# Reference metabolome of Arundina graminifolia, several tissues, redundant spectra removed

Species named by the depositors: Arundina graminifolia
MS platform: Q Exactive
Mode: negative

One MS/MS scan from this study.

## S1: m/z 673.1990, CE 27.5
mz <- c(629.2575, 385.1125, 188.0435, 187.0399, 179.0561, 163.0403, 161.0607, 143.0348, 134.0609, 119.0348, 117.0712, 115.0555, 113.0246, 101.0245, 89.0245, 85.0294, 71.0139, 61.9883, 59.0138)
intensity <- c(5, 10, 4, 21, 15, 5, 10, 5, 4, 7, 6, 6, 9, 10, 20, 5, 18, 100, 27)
ion <- c(NA, NA, NA, "C11H7O3-", "C6H11O6-", "C9H7O3-", "C10H9O2-", "C6H7O4-", NA, "C4H7O4-", "C9H9-", "C9H7-", "C5H5O3-", "C4H5O3-", "C3H5O3-", "C4H5O2-", "C3H3O2-", NA, "C2H3O2-")
Annotation: Best ion formula, uncertain: C29H37O18-.
